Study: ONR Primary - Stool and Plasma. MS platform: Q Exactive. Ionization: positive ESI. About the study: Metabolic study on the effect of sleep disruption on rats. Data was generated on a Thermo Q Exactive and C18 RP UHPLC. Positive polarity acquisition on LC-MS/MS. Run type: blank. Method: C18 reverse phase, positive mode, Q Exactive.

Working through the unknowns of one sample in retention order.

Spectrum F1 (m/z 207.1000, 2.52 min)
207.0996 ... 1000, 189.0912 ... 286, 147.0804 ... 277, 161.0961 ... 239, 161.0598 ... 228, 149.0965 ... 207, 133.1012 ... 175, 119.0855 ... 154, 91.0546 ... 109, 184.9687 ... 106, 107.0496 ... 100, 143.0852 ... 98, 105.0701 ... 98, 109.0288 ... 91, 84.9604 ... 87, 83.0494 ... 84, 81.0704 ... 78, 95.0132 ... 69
Losses from the precursor: CH2O2 + H2O to 143.0852. Low-mass fragments fit 149.0965 C10H13O+, 133.1012 C10H13+, 119.0855 C9H11+. No formula scored well. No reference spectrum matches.

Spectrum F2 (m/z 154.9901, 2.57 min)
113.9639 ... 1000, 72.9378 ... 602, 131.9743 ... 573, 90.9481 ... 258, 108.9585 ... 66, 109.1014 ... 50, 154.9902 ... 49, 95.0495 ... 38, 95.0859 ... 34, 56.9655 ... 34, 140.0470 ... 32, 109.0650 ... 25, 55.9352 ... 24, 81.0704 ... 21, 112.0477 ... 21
Likely inorganic or metal-containing ion. Estimated probability 0.80.

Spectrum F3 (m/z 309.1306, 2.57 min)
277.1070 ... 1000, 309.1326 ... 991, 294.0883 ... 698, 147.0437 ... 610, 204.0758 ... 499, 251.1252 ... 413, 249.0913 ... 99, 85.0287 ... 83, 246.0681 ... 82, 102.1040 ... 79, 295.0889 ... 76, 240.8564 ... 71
The ion is C14H22NaO6+. This ion alone may not settle the call.

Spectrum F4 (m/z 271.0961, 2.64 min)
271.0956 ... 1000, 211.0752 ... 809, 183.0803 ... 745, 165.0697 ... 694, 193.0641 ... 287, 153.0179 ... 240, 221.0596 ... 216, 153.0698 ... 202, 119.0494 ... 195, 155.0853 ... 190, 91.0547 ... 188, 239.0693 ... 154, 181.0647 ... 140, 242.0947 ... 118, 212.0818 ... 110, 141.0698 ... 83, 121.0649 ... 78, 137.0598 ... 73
Losses from the precursor: CH4O to 239.0693, C2H4O2 to 211.0752. Tentatively COc1cc(C=Cc2ccc(O)c(C=O)c2)ccc1O or a related isomer (C16H14O4, [M+H]+). Estimated probability 0.50.
Structure candidates for C16H14O4 [M+H]+, most likely first: 0.12 COc1cc(C=Cc2ccc(O)c(C=O)c2)ccc1O; 0.05 COc1cc(C=Cc2ccc(O)cc2)cc(C=O)c1O (in silico); 0.83 other

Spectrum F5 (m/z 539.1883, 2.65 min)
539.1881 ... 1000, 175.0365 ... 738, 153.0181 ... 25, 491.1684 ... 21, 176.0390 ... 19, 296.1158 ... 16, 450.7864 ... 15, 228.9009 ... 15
Best ion formula, uncertain: C27H32NaO10+. Estimated probability 0.67.
Structure candidates for C27H32O10 [M+Na]+, most likely first: 0.29 COc1cc(C(O)C(CO)Oc2ccc(C(O)C(CO)c3ccc(O)c(OC)c3)cc2OC)ccc1O; 0.71 other

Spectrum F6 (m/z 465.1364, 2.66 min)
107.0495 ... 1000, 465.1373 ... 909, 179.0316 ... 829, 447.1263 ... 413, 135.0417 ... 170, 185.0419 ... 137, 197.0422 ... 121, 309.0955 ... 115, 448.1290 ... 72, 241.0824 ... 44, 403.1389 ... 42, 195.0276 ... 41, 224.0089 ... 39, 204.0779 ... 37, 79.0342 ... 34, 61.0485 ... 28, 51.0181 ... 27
Losses from the precursor: H2O to 447.1263. Best ion formula, uncertain: C20H26NaO11+. Estimated probability 0.51.

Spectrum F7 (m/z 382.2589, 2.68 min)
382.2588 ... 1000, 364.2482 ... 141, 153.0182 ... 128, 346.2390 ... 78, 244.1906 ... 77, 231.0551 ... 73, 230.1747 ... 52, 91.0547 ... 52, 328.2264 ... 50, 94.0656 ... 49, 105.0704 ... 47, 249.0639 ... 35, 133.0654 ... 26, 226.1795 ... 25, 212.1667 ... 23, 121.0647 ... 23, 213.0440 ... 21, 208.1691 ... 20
Losses from the precursor: H2O to 364.2482, 2 H2O to 346.2390. Likely formula C21H35NO5 ([M+H]+, ion C21H36NO5+). Estimated probability 0.86.

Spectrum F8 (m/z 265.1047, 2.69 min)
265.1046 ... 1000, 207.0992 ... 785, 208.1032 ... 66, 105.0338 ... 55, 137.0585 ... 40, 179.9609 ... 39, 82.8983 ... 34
Best ion formula, uncertain: C12H18NaO5+. Estimated probability 0.80.

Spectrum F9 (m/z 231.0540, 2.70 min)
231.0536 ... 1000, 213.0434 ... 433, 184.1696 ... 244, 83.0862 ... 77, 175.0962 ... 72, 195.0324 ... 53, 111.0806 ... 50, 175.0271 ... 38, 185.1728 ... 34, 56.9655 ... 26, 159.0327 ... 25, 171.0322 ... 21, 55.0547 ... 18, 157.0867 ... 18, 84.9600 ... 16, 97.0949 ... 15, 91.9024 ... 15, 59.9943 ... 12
Likely metal adduct ion. A better scan would help confirm this. Estimated probability 0.93.

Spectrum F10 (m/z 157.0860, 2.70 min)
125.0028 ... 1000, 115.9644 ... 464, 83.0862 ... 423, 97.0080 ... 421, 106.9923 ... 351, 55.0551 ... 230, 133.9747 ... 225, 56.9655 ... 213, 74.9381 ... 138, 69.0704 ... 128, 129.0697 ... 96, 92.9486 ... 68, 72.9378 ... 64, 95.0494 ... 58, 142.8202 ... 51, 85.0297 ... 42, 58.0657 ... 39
Losses from the precursor: C2H2O3 to 83.0862. The ion is C8H13O3+. May be an in-source fragment. Much of the strong signal is not assigned to this ion.

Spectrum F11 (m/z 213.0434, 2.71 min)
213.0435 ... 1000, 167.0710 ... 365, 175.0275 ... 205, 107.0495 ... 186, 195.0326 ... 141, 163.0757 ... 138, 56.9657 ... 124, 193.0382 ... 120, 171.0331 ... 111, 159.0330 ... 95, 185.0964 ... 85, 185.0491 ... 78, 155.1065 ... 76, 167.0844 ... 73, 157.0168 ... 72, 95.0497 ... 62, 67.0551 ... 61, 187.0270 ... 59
Probably not a sample metabolite as such: calcium adduct ion, CaC8H13O4+. A better scan would help confirm this. Estimated probability 0.92.

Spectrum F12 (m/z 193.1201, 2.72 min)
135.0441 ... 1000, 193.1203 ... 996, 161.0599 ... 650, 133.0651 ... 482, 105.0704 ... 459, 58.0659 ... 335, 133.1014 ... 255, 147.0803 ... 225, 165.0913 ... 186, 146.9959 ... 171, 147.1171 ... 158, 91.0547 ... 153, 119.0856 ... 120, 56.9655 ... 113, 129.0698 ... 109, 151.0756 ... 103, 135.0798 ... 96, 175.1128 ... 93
Low-mass fragments fit 147.0803 C10H11O+, 119.0856 C9H11+. No formula scored well. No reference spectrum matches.

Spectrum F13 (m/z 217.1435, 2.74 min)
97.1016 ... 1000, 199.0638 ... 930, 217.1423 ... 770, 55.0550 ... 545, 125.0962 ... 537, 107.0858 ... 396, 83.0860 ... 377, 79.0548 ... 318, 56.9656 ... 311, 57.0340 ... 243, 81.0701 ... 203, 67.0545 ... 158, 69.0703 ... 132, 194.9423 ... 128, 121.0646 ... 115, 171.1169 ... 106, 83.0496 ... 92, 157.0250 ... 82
A weak lead: MG 8:0;O, C11H22O5, [M+H-H2O]+. Estimated probability 0.73.

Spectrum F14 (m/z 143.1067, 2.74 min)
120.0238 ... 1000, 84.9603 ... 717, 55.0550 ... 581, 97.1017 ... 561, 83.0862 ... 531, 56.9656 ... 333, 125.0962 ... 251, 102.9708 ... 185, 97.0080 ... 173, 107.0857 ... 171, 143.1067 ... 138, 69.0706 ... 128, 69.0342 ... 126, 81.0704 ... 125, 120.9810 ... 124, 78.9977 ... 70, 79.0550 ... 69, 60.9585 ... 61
Losses from the precursor: H2O to 125.0962, 2 H2O to 107.0857, CH2O2 to 97.1017, C2H4O2 to 83.0862. Likely formula C8H14O2 ([M+H]+, ion C8H15O2+).

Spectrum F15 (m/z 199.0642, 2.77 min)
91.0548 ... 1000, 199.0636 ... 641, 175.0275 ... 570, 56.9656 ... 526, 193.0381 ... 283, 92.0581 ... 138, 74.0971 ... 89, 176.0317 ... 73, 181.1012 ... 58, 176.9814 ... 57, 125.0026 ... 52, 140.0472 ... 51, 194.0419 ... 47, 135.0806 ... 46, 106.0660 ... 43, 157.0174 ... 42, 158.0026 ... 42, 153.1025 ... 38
Probably not a sample metabolite as such: calcium adduct ion, CaC8H15O3+. Estimated probability 0.58.

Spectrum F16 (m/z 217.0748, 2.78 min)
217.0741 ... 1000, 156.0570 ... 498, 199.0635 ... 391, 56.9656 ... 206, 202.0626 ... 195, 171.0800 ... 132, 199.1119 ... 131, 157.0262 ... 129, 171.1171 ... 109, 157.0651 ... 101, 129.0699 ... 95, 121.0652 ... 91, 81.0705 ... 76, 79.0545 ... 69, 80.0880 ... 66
Losses from the precursor: H2O to 199.0635. Low-mass fragments fit 121.0652 C8H9O+, 81.0705 C6H9+, 79.0545 C6H7+. No formula scored well. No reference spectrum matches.

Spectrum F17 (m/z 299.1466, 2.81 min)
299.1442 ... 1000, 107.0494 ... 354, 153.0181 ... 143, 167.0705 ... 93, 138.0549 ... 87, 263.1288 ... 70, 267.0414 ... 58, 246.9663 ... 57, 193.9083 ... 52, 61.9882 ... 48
Low-mass fragments fit 138.0549 C7H8NO2+, 107.0494 C7H7O+. No formula scored well. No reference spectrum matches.

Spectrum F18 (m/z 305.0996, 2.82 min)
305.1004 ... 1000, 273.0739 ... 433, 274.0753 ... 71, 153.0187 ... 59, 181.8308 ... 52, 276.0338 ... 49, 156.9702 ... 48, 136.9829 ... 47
Losses from the precursor: CH4O to 273.0739. Best ion formula, uncertain: C14H18NaO6+. Estimated probability 0.71.

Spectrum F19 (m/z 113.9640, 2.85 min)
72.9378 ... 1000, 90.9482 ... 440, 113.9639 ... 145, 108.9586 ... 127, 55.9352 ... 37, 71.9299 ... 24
Probably not a sample metabolite as such: iron adduct ion, FeC2H4NO+. Estimated probability 0.97.

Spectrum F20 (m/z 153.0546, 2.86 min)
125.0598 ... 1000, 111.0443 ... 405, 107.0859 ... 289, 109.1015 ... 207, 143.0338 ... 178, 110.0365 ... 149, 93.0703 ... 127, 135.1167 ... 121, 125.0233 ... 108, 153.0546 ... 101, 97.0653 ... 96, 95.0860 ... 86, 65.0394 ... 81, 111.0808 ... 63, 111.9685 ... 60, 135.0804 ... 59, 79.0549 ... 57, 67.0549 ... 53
Losses from the precursor: CO to 125.0598, C2H4 to 125.0233, C2H2O to 111.0443. Likely formula C8H8O3 ([M+H]+, ion C8H9O3+). Estimated probability 0.72.
Structure candidates for C8H8O3 [M+H]+, most likely first: 0.10 Vanillin, COc1cc(C=O)ccc1O; 0.90 other

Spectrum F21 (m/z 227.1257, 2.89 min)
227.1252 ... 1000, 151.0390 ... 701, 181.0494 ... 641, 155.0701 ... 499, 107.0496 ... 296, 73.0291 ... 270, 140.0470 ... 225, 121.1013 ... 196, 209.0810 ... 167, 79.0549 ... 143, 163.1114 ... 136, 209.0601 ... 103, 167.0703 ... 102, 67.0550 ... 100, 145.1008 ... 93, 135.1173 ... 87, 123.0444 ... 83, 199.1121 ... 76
Low-mass fragments fit 155.0701 C8H11O3+. No formula scored well. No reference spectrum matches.

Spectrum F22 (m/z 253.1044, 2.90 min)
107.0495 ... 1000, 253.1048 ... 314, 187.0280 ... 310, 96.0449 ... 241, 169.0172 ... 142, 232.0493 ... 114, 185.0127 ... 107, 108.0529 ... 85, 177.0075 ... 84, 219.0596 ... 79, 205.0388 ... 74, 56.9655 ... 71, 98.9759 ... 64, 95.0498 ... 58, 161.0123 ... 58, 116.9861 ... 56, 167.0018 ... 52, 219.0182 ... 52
Best ion formula, uncertain: C11H18NaO5+. This ion alone may not settle the call. Estimated probability 0.53.

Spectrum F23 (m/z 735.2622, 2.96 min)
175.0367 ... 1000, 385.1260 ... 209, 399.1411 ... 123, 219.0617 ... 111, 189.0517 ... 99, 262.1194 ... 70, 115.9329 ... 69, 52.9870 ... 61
Best ion formula, uncertain: C37H44NaO14+. Estimated probability 0.66.
Structure candidates for C37H44O14 [M+Na]+, most likely first: 0.13 COc1cc(C(O)C(CO)Oc2ccc(C(O)C(CO)Oc3ccc(C(O)C(CO)c4ccc(O)c(OC)c4)cc3OC)cc2OC)ccc1O; 0.87 other

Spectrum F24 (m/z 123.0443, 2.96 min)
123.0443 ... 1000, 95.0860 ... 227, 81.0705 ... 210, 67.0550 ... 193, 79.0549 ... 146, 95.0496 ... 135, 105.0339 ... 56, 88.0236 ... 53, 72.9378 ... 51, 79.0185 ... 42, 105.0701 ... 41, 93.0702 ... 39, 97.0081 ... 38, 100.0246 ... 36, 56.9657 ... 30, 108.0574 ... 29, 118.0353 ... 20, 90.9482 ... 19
Losses from the precursor: H2O to 105.0339, CO to 95.0496, CO2 to 79.0549. Likely formula C7H6O2 ([M+H]+, ion C7H7O2+).

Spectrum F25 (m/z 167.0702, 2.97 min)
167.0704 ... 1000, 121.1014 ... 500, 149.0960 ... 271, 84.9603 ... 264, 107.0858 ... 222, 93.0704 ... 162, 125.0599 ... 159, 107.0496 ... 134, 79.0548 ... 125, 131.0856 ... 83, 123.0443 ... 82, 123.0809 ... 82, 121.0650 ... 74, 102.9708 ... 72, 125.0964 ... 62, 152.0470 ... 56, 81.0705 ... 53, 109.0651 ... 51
Losses from the precursor: C2H2O to 125.0599, CO2 to 123.0809, C2H4O2 to 107.0496, C2H2O3 to 93.0704. Likely formula C9H10O3 ([M+H]+, ion C9H11O3+).
